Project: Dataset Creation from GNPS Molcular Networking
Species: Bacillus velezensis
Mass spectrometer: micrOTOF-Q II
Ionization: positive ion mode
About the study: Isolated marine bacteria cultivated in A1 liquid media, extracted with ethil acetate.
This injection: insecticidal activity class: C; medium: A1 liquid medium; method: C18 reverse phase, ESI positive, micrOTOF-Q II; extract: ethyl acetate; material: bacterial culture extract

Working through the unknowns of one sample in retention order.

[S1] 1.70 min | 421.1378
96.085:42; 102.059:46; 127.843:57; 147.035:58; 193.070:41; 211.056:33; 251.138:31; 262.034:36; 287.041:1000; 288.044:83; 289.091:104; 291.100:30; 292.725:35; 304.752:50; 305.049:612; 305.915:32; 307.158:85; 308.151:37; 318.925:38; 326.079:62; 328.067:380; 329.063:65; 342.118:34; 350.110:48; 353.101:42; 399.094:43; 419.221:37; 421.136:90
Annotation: Likely metal adduct ion.

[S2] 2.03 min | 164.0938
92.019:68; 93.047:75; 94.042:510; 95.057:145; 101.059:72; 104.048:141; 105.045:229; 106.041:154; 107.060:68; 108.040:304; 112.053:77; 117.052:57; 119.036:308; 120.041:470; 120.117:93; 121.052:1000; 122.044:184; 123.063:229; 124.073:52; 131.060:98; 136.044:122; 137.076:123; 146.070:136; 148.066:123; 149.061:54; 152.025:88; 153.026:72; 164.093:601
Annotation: Tentative composition C7H10N5+. Some main peaks are unassigned, so the spectrum may be mixed.

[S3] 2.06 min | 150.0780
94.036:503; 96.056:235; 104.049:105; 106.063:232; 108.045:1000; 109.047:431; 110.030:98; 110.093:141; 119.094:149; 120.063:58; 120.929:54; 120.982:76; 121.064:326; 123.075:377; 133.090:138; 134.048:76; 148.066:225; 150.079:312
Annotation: Tentative composition C6H8N5+. Some main peaks are unassigned, so the spectrum may be mixed.

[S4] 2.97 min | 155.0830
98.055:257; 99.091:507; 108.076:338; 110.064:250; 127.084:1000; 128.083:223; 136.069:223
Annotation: Likely Cyclo-prolylglycine, O=C1NCC(=O)N2CCCC12 or a close isomer (C7H10N2O2, [M+H]+). A better scan would help confirm this.
Peak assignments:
  99.091: C5H11N2+ loss of C2O2
  127.084: C6H11N2O+ loss of CO
Possible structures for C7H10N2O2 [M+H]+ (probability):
  Cyclo-prolylglycine, O=C1NCC(=O)N2CCCC12 0.72
  1-prop-2-enylpiperazine-2,5-dione, C=CCN1CC(=O)NCC1=O 0.03
  something else 0.25

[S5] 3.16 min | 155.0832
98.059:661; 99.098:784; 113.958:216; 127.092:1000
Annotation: The ion is C7H11N2O2+. A better scan would help confirm this.

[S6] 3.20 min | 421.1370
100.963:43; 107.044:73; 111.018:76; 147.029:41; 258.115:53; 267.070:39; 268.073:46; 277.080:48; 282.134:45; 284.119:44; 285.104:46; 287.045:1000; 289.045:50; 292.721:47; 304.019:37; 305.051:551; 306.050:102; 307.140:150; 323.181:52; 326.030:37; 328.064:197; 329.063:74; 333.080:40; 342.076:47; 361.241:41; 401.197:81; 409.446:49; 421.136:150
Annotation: Likely metal adduct ion.

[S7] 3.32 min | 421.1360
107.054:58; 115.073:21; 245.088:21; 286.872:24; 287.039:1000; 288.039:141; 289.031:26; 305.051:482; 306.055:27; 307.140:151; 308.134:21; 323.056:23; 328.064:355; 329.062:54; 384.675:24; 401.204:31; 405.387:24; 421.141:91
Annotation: Likely metal adduct ion.

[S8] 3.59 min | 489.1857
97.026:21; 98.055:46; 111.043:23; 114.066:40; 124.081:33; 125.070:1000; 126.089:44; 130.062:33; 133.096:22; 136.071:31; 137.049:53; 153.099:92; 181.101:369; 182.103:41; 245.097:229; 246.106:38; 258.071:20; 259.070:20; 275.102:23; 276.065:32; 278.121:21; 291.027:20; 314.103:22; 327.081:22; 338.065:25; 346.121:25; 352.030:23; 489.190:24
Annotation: Tentative composition C20H33N4O6S2+.
Peak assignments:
  114.066: C4H8N3O+
  125.070: C6H9N2O+
Possible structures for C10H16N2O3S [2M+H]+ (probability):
  Cyclo(L-Pro-OMet), C[S+]([O-])CCC1NC(=O)C2CCCN2C1=O 0.30
  something else 0.70

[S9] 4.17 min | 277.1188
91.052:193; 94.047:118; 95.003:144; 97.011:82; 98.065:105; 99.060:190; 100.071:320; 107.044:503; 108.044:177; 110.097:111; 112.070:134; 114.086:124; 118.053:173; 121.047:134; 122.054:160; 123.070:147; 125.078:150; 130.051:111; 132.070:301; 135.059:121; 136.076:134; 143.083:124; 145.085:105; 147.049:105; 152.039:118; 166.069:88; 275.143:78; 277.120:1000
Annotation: The ion is C14H17N2O4+. A better scan would help confirm this.

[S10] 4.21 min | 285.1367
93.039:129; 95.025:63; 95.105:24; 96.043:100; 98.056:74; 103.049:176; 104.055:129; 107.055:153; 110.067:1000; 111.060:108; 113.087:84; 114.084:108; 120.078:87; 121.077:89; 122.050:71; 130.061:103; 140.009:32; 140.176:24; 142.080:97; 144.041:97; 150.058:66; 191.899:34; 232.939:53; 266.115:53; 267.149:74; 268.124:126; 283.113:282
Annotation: Tentative composition C15H17N4O2+. A better scan would help confirm this.

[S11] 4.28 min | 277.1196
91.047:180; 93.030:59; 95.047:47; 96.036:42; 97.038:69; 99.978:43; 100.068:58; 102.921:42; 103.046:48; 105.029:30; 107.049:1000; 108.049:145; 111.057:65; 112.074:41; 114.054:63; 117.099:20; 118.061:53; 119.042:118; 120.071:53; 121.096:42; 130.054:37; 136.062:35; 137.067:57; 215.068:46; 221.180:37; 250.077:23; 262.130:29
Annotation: [M+H]+ of C14H16N2O4; a weak lead is cyclo(3-Hydroxy-Pro-Tyr), O=C1NC(Cc2ccc(O)cc2)C(=O)N2CC(O)CC12 or something close to it. Likely class: Carboxylic acids and derivatives. A better scan would help confirm this.
Peak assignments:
  95.047: C6H7O+ loss of C8H10N2O3
  97.038: C4H5N2O+ loss of C10H12O3
  107.049: C7H7O+ loss of C7H10N2O3
  112.074: C6H10NO+ loss of C8H7NO3
  114.054: C5H8NO2+ loss of C9H9NO2
  215.068: C13H11O3+ loss of CH6N2O
Possible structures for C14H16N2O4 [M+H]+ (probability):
  cyclo(3-Hydroxy-Pro-Tyr), O=C1NC(Cc2ccc(O)cc2)C(=O)N2CC(O)CC12 0.39
  something else 0.61

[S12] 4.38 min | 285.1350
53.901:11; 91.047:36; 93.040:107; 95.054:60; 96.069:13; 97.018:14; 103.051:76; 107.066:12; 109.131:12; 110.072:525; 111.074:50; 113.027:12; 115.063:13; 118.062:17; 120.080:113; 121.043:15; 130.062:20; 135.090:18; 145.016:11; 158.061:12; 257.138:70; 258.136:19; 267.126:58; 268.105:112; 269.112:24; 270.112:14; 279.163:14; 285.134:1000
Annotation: Tentative composition C15H17N4O2+. Likely class: Carboxylic acids and derivatives.
Peak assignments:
  103.051: C3H7N2O2+ loss of C12H10N2
  120.080: C8H10N+ loss of C7H7N3O2
  257.138: C14H17N4O+ loss of CO
  268.105: C15H14N3O2+ loss of NH3
  285.134: precursor
Possible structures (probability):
  Phe-his, NC(Cc1ccccc1)C(=O)NC(Cc1cnc[nH]1)C(=O)O as [M+H-H2O]+ 0.30
  CYCLO(-HIS-PHE), O=C1NC(Cc2cnc[nH]2)C(=O)NC1Cc1ccccc1 as [M+H]+ 0.30
  something else 0.40

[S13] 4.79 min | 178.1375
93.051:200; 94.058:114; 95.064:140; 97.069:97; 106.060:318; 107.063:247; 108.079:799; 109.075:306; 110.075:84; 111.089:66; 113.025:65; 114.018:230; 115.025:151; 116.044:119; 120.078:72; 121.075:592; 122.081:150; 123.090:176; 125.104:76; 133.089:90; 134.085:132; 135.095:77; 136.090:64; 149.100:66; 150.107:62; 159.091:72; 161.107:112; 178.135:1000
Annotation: Neutral losses: C5H8 to 110.075. No formula scored well. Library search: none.

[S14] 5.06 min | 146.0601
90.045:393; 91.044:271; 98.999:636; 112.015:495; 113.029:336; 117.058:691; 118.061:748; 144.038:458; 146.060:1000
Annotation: The ion is C9H8NO+. Some main peaks are unassigned, so the spectrum may be mixed.

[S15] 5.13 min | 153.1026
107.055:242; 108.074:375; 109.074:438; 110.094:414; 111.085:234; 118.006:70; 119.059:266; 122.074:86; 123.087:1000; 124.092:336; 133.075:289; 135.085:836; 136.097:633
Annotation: The ion is C8H13N2O+. A better scan would help confirm this. Some main peaks are unassigned, so the spectrum may be mixed.

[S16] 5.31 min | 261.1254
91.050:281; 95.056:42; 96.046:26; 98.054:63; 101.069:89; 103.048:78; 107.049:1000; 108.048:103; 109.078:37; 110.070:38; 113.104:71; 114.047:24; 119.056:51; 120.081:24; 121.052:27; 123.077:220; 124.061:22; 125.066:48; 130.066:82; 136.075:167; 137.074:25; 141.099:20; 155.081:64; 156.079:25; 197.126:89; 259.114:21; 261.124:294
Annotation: Likely cyclo(tyrosyl-prolyl), O=C1NC(Cc2ccc(O)cc2)C(=O)N2CCCC12 or a close isomer (C14H16N2O3, [M+H]+).
Peak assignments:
  91.050: C2H7N2O2+ loss of C12H10O
  101.069: C4H9N2O+ loss of C10H8O2
  107.049: C7H7O+ loss of C7H10N2O2
  123.077: C3H11N2O3+ loss of C11H6
  130.066: C9H8N+ loss of C5H9NO3
  136.075: C8H10NO+ loss of C6H7NO2
  155.081: C7H11N2O2+ loss of C7H6O
  261.124: precursor
Possible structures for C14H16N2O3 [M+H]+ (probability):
  cyclo(tyrosyl-prolyl), O=C1NC(Cc2ccc(O)cc2)C(=O)N2CCCC12 0.72
  O=C1NC2CCCN(C2=O)C1Cc1ccc(O)cc1 0.04
  something else 0.24

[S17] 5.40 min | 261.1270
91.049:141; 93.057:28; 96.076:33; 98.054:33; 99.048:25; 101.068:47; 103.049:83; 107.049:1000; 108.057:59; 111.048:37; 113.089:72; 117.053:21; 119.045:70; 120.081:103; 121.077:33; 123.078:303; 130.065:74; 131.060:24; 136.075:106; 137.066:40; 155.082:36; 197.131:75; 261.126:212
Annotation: Likely cyclo(tyrosyl-prolyl), O=C1NC(Cc2ccc(O)cc2)C(=O)N2CCCC12 or a close isomer (C14H16N2O3, [M+H]+).
Peak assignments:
  91.049: C2H7N2O2+ loss of C12H10O
  103.049: C3H7N2O2+ loss of C11H10O
  107.049: C7H7O+ loss of C7H10N2O2
  119.045: C3H7N2O3+ loss of C11H10
  120.081: C8H10N+ loss of C6H7NO3
  123.078: C3H11N2O3+ loss of C11H6
  130.065: C9H8N+ loss of C5H9NO3
  136.075: C8H10NO+ loss of C6H7NO2
Possible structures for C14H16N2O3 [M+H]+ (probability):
  cyclo(tyrosyl-prolyl), O=C1NC(Cc2ccc(O)cc2)C(=O)N2CCCC12 0.72
  O=C1NC2CCCN(C2=O)C1Cc1ccc(O)cc1 0.04
  something else 0.24

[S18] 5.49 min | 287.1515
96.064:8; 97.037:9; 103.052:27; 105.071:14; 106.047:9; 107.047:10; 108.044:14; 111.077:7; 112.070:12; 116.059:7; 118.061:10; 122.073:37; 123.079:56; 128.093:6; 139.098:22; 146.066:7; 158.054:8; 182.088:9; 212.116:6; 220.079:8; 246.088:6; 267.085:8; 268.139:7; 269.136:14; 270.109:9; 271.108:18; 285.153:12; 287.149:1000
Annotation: Neutral losses: C2H5NO2 to 212.116. Formula candidates: C15H19N4O2+ 0.15. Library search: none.

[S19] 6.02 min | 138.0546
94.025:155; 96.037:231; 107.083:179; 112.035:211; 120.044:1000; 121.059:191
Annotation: The ion is C7H8NO2+. A better scan would help confirm this.
Peak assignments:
  120.044: C7H6NO+ loss of H2O
